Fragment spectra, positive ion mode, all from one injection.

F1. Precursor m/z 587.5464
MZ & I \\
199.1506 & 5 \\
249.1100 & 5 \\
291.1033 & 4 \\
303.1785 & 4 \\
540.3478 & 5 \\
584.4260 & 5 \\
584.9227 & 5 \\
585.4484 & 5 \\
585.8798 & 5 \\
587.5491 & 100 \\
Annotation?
Tentative composition C36H72N2NaO2+. This ion alone may not settle the call. Elutes at 10.5 min.

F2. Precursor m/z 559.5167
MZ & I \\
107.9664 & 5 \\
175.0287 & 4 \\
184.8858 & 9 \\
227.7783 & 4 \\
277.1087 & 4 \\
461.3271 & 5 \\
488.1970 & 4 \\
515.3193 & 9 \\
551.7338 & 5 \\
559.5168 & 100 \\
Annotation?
Tentative composition C34H68N2NaO2+. This ion alone may not settle the call. Elutes at 10.6 min.

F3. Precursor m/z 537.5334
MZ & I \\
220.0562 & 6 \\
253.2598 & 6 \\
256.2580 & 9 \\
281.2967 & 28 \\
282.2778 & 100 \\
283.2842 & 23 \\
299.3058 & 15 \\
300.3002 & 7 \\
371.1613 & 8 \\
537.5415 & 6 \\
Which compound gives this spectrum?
Tentative composition C34H69N2O2+. Elutes at 10.6 min.
Fragment ions: 299.3058 = C18H39N2O+ | 282.2778 = C18H36NO+
Possible structures for C34H68N2O2 [M+H]+ (probability): N-[2-(hexadecanoylamino)ethyl]hexadecanamide, CCCCCCCCCCCCCCCC(=O)NCCNC(=O)CCCCCCCCCCCCCCC (29%) | other (71%)

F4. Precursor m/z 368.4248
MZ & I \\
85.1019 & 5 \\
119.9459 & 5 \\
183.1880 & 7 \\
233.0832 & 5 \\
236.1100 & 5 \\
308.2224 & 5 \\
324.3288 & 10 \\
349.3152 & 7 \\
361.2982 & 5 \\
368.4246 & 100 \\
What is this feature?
Tentative composition C25H54N+. A better scan would help confirm this. Elutes at 10.9 min.

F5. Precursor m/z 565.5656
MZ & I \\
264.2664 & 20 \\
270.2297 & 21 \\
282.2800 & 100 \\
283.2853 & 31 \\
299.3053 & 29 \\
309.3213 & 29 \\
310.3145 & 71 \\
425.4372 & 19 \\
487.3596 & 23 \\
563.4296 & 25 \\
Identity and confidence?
Tentative composition C36H73N2O2+. A better scan would help confirm this. Some main peaks are unassigned, so the spectrum may be mixed. Elutes at 10.9 min.

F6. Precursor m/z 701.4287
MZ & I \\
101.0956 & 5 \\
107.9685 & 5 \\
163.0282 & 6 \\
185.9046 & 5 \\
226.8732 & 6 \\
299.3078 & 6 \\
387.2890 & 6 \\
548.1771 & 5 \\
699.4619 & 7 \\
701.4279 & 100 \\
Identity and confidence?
Tentative composition C40H61O10+. A better scan would help confirm this. Elutes at 11.0 min.

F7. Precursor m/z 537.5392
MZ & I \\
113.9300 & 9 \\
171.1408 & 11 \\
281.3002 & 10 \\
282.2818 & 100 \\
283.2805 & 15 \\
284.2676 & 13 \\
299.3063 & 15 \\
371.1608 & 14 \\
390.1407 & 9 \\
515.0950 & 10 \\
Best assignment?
Tentative composition C34H69N2O2+. A better scan would help confirm this. Elutes at 11.1 min.

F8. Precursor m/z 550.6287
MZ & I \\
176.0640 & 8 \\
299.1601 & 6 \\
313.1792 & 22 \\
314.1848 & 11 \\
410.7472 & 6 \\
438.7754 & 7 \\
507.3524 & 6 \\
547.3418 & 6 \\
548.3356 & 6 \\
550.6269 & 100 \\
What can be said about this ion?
Tentative composition C38H80N+. Elutes at 11.1 min.

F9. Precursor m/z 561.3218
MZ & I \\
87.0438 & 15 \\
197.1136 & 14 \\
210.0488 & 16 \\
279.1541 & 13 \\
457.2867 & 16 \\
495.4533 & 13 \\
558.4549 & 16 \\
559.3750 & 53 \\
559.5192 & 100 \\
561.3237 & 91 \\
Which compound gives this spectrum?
Tentative composition C26H50NaO11+. This spectrum alone may not be enough to confirm it. Elutes at 11.3 min.

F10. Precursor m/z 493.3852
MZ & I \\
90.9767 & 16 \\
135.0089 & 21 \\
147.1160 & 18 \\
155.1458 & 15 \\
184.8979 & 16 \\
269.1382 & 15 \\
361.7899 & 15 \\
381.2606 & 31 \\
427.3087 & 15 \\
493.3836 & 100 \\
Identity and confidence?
Tentative composition C28H54NaO5+. A better scan would help confirm this. Elutes at 11.4 min.

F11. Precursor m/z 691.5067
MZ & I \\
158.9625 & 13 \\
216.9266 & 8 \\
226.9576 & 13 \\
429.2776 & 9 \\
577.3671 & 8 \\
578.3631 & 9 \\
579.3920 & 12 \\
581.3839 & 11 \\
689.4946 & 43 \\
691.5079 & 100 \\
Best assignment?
Tentative composition C39H72NaO8+. This ion alone may not settle the call. Elutes at 12.4 min.

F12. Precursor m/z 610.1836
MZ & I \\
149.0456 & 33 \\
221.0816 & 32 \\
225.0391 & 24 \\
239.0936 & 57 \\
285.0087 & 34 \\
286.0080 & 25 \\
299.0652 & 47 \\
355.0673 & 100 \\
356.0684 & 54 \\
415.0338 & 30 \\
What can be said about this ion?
Reads as siloxane background ion. A better scan would help confirm this. Elutes at 12.7 min.

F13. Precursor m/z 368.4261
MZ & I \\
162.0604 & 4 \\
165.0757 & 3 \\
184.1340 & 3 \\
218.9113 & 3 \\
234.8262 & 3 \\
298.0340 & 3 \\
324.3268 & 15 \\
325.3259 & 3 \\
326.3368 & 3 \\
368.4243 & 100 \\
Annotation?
Tentative composition C25H54N+. A better scan would help confirm this. Elutes at 13.0 min.

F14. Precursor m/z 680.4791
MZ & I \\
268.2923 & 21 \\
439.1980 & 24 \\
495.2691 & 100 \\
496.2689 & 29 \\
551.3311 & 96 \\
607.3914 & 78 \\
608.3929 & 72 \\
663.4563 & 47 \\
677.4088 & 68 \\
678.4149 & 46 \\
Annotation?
Tentative composition C42H67NO4P+. A better scan would help confirm this. Elutes at 13.0 min.

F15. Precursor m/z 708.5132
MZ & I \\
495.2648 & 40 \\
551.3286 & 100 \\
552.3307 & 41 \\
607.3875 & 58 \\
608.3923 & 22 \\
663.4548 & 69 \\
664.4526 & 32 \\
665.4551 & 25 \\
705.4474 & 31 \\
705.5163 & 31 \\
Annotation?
Candidate ion formulas, none certain: C37H75NO9P+ 0.09. Precursor loses C2H7N to 663.4548. Elutes at 13.1 min.

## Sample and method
Organism or sample type: Pseudomonas aeruginosa
Mass spectrometer: maXis
Preparation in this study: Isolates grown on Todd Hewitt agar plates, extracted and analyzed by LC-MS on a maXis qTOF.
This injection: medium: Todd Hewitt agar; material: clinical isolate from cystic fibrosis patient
Project: CF Strains Todd Hewitt Agar
